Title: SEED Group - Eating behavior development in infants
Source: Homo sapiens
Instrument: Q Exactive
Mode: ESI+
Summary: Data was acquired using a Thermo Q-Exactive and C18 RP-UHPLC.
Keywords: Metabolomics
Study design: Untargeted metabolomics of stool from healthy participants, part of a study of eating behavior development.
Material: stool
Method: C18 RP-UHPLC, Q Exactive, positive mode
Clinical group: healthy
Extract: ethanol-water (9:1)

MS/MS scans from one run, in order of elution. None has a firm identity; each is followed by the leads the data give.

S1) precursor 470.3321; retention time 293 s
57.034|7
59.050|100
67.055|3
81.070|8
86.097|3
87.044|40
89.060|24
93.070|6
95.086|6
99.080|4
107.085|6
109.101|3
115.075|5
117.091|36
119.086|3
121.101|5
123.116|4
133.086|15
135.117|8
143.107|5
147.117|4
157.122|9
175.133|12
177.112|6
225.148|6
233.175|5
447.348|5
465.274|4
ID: Best ion formula, uncertain: C22H48NO9+.

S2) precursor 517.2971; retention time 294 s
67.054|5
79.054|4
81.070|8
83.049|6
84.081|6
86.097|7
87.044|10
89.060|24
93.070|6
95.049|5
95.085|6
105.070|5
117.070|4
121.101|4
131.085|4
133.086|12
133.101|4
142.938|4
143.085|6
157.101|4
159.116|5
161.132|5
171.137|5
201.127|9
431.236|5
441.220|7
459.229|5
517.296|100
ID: Small ions: 143.085 C11H11+, 89.060 C4H9O2+, 87.044 C4H7O2+, 86.097 C5H12N+, 81.070 C6H9+. Commonly read as 89.060 (polyethylene glycol unit), 86.097 (leucine or isoleucine immonium), though other structures fit.

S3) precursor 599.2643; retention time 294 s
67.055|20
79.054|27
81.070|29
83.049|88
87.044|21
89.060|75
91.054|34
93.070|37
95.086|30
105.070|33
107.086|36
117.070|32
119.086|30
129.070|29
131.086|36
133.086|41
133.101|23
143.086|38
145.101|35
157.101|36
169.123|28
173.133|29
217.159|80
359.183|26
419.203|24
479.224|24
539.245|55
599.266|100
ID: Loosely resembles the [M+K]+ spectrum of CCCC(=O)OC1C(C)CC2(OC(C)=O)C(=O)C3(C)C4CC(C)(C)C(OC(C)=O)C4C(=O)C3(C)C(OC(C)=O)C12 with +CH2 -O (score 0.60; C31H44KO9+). Tentative formulas, best first: C36H39O8+, score 0.47; C24H43N2O15+, score 0.24. Precursor loses C2H4O2 to 539.245, C6H12O6 to 419.203. Small ions: 143.086 C11H11+, 107.086 C8H11+, 93.070 C7H9+, 89.060 C4H9O2+, 83.049 C5H7O+. Commonly read as 89.060 (polyethylene glycol unit), though other structures fit.

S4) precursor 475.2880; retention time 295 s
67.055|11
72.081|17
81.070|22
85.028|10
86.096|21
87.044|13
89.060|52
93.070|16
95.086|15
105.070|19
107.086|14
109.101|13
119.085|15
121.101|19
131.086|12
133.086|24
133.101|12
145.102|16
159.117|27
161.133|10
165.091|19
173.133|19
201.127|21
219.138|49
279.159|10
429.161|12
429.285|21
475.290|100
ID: Small ions: 159.117 C12H15+, 105.070 C8H9+, 89.060 C4H9O2+, 86.096 C5H12N+, 81.070 C6H9+. Commonly read as 89.060 (polyethylene glycol unit), 86.096 (leucine or isoleucine immonium), though other structures fit.

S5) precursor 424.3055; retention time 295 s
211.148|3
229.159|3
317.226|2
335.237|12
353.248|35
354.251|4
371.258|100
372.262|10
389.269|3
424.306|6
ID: Likely 3-Dehydrocholic acid, CC(CCC(=O)O)C1CCC2C3C(O)CC4CC(=O)CCC4(C)C3CC(O)C12C or a close isomer (C24H38O5, [M+NH4]+). Likely class: Steroids and steroid derivatives.
Candidates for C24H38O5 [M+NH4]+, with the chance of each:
- 0.31 3-Dehydrocholic acid, CC(CCC(=O)O)C1CCC2C3C(O)CC4CC(=O)CCC4(C)C3CC(O)C12C
- 0.69 not listed

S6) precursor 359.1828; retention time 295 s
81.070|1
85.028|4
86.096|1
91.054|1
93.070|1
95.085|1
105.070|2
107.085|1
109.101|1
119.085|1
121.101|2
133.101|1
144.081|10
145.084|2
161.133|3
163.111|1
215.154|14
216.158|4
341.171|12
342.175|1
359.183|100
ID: Best ion formula, uncertain: C19H28NaO5+. This scan alone may not settle the call.

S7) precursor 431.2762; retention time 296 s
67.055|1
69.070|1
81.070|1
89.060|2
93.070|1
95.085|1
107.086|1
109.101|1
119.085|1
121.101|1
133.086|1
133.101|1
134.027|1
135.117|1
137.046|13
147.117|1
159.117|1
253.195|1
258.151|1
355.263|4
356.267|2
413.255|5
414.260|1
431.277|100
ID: Composition C24H40NaO5+; not identified further.

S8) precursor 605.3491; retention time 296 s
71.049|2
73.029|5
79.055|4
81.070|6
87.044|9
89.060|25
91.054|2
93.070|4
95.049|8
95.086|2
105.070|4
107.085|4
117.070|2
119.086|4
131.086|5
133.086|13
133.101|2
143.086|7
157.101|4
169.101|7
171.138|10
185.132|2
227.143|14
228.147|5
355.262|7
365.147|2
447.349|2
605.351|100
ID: Best ion formula, uncertain: C28H54NaO12+. This ion alone may not settle the call.

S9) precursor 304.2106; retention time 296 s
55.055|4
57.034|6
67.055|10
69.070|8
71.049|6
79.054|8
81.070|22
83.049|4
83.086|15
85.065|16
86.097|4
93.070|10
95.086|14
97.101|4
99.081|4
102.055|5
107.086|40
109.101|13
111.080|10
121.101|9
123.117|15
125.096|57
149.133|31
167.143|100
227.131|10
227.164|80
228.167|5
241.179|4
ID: Likely formula C15H26O5 ([M+NH4]+, ion C15H30NO5+).

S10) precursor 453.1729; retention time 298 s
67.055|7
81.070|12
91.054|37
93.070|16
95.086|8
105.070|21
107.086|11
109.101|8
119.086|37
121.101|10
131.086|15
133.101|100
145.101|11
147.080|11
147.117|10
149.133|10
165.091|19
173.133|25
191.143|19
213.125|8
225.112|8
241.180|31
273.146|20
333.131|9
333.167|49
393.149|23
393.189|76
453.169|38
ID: Likely formula C20H30O10 ([M+Na]+, ion C20H30NaO10+).
Candidates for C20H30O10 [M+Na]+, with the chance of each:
- 0.22 CC(=O)OC(C)CC(CC(CC1CC(OC(C)=O)CC(=O)O1)OC(C)=O)OC(C)=O
- 0.04 CC(=O)OCC1C(COC(C)=O)C(COC(C)=O)C(COC(C)=O)C1COC(C)=O
- 0.74 not listed

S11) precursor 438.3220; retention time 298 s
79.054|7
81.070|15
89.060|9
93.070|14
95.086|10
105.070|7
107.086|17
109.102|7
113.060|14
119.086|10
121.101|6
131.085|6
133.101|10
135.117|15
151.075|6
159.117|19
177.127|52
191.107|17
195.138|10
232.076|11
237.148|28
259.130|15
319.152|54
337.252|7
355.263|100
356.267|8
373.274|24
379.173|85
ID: Best ion formula, uncertain: C25H44NO5+. The call may need more than this one scan.

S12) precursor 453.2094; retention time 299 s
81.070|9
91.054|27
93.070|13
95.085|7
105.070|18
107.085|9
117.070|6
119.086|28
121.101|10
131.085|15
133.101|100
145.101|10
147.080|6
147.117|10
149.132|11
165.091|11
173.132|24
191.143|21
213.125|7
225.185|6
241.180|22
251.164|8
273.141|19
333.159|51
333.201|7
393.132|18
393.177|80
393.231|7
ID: Likely formula C21H34O9 ([M+Na]+, ion C21H34NaO9+). This scan alone may not settle the call.

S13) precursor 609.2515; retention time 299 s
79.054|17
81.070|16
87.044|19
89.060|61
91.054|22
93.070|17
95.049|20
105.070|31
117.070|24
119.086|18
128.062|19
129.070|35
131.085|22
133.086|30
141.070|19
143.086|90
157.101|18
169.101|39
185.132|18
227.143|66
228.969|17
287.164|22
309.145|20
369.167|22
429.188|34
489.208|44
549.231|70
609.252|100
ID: Likely formula C28H42O13 ([M+Na]+, ion C28H42NaO13+).

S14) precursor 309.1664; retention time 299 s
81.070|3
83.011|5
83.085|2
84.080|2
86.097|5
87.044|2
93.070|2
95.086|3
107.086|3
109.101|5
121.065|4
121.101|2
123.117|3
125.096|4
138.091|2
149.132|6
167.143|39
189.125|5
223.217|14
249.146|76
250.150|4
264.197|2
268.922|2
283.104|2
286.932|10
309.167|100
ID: Best ion formula, uncertain: C15H26NaO5+. This scan alone may not settle the call.

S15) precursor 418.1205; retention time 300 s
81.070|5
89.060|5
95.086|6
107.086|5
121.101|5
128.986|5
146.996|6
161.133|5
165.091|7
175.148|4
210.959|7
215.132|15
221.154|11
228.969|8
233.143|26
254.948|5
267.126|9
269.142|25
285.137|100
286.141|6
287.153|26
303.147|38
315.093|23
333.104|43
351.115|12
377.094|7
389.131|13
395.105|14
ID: Reads as metal adduct ion.
